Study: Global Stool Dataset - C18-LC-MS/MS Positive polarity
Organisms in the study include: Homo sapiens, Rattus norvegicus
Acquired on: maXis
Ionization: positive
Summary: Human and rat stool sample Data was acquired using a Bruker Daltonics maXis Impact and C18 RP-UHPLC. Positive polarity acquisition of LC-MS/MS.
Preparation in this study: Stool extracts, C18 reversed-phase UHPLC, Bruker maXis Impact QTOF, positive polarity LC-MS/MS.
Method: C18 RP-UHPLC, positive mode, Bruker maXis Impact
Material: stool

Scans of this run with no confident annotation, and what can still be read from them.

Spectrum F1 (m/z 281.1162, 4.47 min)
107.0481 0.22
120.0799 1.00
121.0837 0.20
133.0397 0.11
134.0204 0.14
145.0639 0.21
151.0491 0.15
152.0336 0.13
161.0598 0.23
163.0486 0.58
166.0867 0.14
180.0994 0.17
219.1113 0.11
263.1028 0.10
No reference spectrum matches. Formula: undetermined. Small ions: 120.0799 C8H10N+. Often a marker: 120.0799 (phenylalanine immonium); isomers are possible.

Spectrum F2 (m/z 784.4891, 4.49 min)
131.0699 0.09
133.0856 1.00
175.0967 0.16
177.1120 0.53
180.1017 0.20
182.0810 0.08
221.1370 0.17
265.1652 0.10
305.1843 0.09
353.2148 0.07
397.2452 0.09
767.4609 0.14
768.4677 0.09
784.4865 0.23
Likely HO-PEG17-OH, OCCOCCOCCOCCOCCOCCOCCOCCOCCOCCOCCOCCOCCOCCOCCOCCOCCO or a close isomer (C34H70O18, [M+NH4]+). Class: Organooxygen compounds. (p = 0.72).
Peak assignments: 784.4865 C34H74NO18+ precursor; 767.4609 C34H71O18+; 221.1370 C10H21O5+; 182.0810 C9H12NO3+; 180.1017 C10H14NO2+; 177.1120 C8H17O4+; 175.0967 C8H15O4+; 133.0856 C6H13O3+; 131.0699 C6H11O3+
Candidates for C34H70O18 [M+NH4]+, with the chance of each: 0.34 HO-PEG17-OH, OCCOCCOCCOCCOCCOCCOCCOCCOCCOCCOCCOCCOCCOCCOCCOCCOCCO; 0.66 other

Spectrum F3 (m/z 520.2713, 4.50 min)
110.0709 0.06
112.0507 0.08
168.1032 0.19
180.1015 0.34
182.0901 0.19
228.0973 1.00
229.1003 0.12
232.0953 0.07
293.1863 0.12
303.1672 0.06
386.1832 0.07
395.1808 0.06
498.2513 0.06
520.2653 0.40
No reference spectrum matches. Formula: undetermined. Small ions: 112.0507 C4H6N3O+, 110.0709 C5H8N3+.
